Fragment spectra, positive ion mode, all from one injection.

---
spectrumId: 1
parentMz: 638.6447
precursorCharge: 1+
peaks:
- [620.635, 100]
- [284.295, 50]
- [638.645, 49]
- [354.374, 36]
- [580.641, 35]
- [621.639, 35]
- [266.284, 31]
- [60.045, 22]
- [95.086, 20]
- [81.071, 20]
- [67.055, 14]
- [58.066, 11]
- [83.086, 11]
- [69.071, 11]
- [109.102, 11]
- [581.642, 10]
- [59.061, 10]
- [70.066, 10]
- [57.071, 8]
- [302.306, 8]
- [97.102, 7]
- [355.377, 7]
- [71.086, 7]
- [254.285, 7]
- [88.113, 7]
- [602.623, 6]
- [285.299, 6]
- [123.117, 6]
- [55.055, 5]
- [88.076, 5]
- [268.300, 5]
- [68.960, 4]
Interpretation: A weak lead: Cer 41:0;O2, C41H83NO3, [M+H]+. Estimated probability 0.55. Retention time: 900 s.
Peaks:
- 55.055 = C4H7+
- 57.071 = C4H9+
- 58.066 = C3H8N+
- 60.045 = C2H6NO+
- 67.055 = C5H7+
- 69.071 = C5H9+
- 70.066 = C4H8N+
- 71.086 = C5H11+
- 81.071 = C6H9+
- 83.086 = C6H11+
- 88.076 = C4H10NO+
- 88.113 = C5H14N+
- 95.086 = C7H11+
- 97.102 = C7H13+
- 109.102 = C8H13+
- 123.117 = C9H15+
- 254.285 = C17H36N+
- 266.284 = C18H36N+
- 268.300 = C18H38N+
- 284.295 = C18H38NO+
- 302.306 = C18H40NO2+
- 354.374 = C23H48NO+
- 580.641 = C39H82NO+ (C2H2O2 lost)
- 602.623 = C41H80NO+ (2 H2O lost)
- 620.635 = C41H82NO2+ (H2O lost)
- 638.645 = C41H84NO3+ (precursor)

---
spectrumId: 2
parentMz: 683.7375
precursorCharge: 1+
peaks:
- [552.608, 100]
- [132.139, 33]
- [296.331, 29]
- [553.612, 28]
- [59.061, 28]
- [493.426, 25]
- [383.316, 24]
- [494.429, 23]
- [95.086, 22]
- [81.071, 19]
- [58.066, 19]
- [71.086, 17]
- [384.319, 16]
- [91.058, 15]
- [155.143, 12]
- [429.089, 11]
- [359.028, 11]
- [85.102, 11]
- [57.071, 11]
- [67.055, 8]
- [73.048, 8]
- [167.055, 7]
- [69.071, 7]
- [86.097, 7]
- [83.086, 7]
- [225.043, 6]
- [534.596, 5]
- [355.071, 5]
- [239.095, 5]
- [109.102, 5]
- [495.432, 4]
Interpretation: Low-mass fragments fit 132.139 C7H18NO+, 95.086 C7H11+, 86.097 C5H12N+, 85.102 C6H13+, 83.086 C6H11+, 81.071 C6H9+, 71.086 C5H11+, 69.071 C5H9+, 67.055 C5H7+, 59.061 C2H7N2+, 58.066 C3H8N+, 57.071 C4H9+. Retention time: 875 s.

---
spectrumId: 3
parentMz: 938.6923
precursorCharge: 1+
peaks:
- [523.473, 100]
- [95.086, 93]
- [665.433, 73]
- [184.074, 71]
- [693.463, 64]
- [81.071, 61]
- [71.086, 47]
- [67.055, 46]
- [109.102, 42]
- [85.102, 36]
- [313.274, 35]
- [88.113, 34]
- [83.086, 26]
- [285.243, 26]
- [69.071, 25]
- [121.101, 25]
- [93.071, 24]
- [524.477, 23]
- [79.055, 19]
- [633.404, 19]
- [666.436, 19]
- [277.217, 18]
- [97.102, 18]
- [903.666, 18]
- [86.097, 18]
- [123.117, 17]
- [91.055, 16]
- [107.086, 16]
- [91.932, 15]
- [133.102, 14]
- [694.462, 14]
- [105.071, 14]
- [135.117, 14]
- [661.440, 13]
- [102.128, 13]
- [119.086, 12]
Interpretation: Low-mass fragments fit 135.117 C10H15+, 133.102 C10H13+, 123.117 C9H15+, 121.101 C9H13+, 119.086 C9H11+, 109.102 C8H13+, 107.086 C8H11+, 105.071 C8H9+, 102.128 C6H16N+, 97.102 C7H13+, 95.086 C7H11+, 93.071 C7H9+, 91.055 C7H7+, 88.113 C5H14N+, 86.097 C5H12N+, 85.102 C6H13+, 83.086 C6H11+, 81.071 C6H9+, 79.055 C6H7+, 71.086 C5H11+, 69.071 C5H9+, 67.055 C5H7+. Often a marker: 91.055 (benzyl or tropylium); isomers are possible. Retention time: 876 s.

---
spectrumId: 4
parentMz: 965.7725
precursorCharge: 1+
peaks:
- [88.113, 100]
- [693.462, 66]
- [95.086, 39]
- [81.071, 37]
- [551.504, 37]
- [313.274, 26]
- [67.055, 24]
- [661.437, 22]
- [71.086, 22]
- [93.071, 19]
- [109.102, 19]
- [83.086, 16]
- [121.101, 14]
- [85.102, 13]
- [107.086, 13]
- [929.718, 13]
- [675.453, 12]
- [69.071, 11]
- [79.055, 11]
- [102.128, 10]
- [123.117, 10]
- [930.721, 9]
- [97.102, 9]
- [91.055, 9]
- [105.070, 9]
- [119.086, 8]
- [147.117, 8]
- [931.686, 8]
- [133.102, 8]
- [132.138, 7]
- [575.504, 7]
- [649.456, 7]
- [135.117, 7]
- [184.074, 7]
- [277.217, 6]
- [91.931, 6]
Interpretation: Low-mass fragments fit 147.117 C11H15+, 133.102 C10H13+, 132.138 C7H18NO+, 123.117 C9H15+, 121.101 C9H13+, 109.102 C8H13+, 107.086 C8H11+, 105.070 C8H9+, 102.128 C6H16N+, 97.102 C7H13+, 95.086 C7H11+, 93.071 C7H9+, 91.055 C7H7+, 88.113 C5H14N+, 85.102 C6H13+, 83.086 C6H11+, 81.071 C6H9+, 79.055 C6H7+, 71.086 C5H11+, 69.071 C5H9+, 67.055 C5H7+. Retention time: 890 s.

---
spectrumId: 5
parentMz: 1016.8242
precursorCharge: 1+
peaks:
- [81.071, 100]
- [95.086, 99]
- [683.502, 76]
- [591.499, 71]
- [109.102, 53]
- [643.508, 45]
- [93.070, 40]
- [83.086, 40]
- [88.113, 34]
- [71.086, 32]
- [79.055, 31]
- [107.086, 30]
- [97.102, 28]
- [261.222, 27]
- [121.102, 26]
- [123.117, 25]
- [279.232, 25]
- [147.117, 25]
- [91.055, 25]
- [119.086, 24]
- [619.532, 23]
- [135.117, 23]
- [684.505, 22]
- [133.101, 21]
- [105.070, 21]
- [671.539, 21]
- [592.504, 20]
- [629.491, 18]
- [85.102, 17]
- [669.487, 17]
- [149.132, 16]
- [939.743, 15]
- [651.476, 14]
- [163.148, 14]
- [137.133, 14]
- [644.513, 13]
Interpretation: Low-mass fragments fit 135.117 C10H15+, 133.101 C10H13+, 123.117 C9H15+, 121.102 C9H13+, 119.086 C9H11+, 109.102 C8H13+, 107.086 C8H11+, 105.070 C8H9+, 97.102 C7H13+, 95.086 C7H11+, 93.070 C7H9+, 91.055 C7H7+, 88.113 C5H14N+, 85.102 C6H13+, 83.086 C6H11+, 81.071 C6H9+, 79.055 C6H7+, 71.086 C5H11+. Often a marker: 91.055 (benzyl or tropylium); isomers are possible. Retention time: 869 s.

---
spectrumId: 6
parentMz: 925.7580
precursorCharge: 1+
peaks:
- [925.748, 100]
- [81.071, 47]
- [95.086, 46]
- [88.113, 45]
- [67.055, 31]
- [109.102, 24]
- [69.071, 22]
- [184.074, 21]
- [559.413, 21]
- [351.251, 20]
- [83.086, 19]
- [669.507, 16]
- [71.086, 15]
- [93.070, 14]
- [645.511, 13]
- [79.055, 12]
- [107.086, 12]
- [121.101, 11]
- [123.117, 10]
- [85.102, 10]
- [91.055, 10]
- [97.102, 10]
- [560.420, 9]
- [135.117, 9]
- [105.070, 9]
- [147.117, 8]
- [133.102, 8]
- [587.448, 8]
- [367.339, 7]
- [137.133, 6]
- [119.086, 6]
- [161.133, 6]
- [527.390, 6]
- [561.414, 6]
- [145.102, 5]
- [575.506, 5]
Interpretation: Low-mass fragments fit 161.133 C12H17+, 145.102 C11H13+, 137.133 C10H17+, 133.102 C10H13+, 123.117 C9H15+, 121.101 C9H13+, 119.086 C9H11+, 109.102 C8H13+, 107.086 C8H11+, 105.070 C8H9+, 97.102 C7H13+, 95.086 C7H11+, 93.070 C7H9+, 91.055 C7H7+, 88.113 C5H14N+, 85.102 C6H13+, 83.086 C6H11+, 81.071 C6H9+, 79.055 C6H7+, 71.086 C5H11+, 69.071 C5H9+, 67.055 C5H7+. Often a marker: 91.055 (benzyl or tropylium); isomers are possible. Retention time: 868 s.

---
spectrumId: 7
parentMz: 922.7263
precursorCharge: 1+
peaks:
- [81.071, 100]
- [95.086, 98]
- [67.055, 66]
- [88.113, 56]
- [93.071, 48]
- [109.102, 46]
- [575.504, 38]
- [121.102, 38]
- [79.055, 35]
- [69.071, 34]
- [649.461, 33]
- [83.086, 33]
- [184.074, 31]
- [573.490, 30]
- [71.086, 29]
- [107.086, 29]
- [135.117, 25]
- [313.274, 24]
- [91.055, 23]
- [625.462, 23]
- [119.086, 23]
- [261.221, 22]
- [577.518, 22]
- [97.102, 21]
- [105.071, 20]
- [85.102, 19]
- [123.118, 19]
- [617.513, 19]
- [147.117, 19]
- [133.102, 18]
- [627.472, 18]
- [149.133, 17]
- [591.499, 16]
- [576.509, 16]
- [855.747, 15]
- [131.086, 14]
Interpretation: Low-mass fragments fit 149.133 C11H17+, 135.117 C10H15+, 133.102 C10H13+, 131.086 C10H11+, 123.118 C9H15+, 121.102 C9H13+, 119.086 C9H11+, 109.102 C8H13+, 107.086 C8H11+, 105.071 C8H9+, 97.102 C7H13+, 95.086 C7H11+, 93.071 C7H9+, 91.055 C7H7+, 88.113 C5H14N+, 85.102 C6H13+, 83.086 C6H11+, 81.071 C6H9+, 79.055 C6H7+, 71.086 C5H11+, 69.071 C5H9+, 67.055 C5H7+. Often a marker: 91.055 (benzyl or tropylium); isomers are possible. Retention time: 877 s.

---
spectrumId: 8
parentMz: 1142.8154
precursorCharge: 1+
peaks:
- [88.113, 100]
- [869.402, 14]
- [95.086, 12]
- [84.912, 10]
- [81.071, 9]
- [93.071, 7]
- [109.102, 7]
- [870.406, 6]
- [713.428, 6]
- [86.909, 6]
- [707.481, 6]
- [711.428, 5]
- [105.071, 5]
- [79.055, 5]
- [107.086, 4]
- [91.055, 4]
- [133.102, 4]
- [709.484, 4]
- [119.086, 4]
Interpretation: Low-mass fragments fit 109.102 C8H13+, 95.086 C7H11+, 93.071 C7H9+, 88.113 C5H14N+, 81.071 C6H9+. Retention time: 891 s.

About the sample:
Species: Homo sapiens
MS platform: Q-Exactive
Study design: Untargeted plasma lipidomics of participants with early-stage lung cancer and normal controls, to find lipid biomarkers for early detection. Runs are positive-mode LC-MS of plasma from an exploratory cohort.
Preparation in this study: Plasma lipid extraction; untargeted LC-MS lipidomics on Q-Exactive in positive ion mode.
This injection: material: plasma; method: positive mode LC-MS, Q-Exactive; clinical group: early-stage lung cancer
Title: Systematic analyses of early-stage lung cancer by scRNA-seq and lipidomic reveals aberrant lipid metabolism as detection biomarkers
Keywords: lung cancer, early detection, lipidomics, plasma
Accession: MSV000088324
